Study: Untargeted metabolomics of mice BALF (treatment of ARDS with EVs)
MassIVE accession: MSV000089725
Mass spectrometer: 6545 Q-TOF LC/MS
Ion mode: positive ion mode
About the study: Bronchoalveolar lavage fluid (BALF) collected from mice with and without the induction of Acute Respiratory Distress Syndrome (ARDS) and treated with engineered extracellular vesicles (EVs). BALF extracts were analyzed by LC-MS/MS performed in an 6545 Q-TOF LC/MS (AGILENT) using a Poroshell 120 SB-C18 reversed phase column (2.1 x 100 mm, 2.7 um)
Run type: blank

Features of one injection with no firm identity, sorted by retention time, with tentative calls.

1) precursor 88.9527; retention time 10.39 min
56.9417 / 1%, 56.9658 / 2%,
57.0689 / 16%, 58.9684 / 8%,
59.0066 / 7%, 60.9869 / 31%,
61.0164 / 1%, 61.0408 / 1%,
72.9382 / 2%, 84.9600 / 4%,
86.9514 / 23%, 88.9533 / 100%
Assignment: Reads as inorganic or metal-containing ion.

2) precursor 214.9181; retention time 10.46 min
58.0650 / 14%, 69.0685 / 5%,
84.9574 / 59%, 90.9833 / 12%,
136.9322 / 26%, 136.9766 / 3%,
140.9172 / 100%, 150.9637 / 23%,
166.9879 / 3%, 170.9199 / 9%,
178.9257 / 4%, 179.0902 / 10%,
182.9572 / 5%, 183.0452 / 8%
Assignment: Reads as inorganic or metal-containing ion.

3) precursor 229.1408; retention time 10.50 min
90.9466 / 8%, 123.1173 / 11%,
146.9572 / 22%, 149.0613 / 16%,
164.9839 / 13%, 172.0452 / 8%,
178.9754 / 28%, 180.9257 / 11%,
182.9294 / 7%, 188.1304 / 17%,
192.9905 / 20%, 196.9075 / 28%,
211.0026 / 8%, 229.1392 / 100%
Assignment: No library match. No confident formula.

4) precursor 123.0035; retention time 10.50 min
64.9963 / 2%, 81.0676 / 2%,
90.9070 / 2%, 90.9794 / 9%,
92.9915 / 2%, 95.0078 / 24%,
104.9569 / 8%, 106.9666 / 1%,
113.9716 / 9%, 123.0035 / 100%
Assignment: Reads as inorganic or metal-containing ion. This scan alone may not settle the call.

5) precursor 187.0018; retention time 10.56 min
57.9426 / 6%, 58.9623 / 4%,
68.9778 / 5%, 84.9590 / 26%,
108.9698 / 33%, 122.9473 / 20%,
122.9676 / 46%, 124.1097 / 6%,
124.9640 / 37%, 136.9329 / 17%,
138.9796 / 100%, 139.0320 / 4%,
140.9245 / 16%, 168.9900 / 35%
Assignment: Reads as inorganic or metal-containing ion.

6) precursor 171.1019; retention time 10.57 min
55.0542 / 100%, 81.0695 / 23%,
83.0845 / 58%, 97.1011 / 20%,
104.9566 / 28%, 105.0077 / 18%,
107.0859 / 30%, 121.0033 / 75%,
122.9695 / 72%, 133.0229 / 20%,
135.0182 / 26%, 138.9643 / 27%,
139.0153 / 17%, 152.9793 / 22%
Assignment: Main product ions: 107.0859 C8H11+, 83.0845 C6H11+, 81.0695 C6H9+, 55.0542 C4H7+. The ion is C9H15O3+. Much of the strong signal is not assigned to this ion.

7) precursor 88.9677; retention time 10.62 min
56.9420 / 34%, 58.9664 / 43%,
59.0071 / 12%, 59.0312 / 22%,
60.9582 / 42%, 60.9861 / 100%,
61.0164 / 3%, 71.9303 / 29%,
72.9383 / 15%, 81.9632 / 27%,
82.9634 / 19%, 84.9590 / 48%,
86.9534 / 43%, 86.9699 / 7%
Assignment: Reads as inorganic or metal-containing ion.

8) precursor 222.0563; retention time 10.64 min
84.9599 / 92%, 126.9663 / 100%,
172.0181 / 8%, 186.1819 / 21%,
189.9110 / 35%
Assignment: The ion is C9H13NNaO2S+. Another ion of the same compound would help confirm this. Much of the strong signal is not assigned to this ion.

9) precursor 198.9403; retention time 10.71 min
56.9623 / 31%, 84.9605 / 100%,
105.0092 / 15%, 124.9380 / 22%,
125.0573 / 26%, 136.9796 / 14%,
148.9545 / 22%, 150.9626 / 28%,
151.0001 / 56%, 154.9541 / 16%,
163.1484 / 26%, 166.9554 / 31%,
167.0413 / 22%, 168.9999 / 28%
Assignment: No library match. No confident formula.

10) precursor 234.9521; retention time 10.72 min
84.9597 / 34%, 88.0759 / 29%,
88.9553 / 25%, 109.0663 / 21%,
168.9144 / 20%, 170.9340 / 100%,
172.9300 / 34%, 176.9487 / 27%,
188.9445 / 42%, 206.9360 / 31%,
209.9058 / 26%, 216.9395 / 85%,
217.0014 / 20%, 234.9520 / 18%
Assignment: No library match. No confident formula.

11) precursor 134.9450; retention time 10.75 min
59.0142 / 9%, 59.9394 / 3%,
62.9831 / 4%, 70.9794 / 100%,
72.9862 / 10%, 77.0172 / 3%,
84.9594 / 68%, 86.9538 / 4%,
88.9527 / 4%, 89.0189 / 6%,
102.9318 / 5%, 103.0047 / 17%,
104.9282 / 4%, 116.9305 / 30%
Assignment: Reads as inorganic or metal-containing ion.

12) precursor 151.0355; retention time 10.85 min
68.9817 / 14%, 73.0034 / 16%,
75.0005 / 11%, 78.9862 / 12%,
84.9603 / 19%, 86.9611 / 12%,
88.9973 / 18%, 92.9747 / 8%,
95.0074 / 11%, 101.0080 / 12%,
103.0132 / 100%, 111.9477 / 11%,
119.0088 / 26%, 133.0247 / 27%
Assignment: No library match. Ranked ion formulas (unconfirmed): C3H7N2O5+ (40% of fragment height). Top candidate: [M+H]+ of C3H6N2O5. Losses from the precursor: H2O to 133.0247, CH4O to 119.0088.

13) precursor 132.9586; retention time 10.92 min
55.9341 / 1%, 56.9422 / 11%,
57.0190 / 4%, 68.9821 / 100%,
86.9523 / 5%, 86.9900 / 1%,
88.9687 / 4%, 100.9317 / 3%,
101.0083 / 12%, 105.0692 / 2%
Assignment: Reads as inorganic or metal-containing ion.

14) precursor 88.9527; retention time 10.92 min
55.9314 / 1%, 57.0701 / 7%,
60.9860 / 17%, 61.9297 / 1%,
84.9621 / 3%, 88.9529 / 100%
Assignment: Reads as inorganic or metal-containing ion.

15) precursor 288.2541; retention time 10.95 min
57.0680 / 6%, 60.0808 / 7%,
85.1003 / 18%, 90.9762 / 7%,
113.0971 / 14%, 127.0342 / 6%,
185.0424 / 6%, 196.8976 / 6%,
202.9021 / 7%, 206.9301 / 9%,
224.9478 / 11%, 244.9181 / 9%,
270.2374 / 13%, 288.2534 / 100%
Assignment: Fragment formulas: 113.0971 C7H13O+, 85.1003 C6H13+, 60.0808 C3H10N+. Likely formula C16H33NO3 ([M+H]+, ion C16H34NO3+).
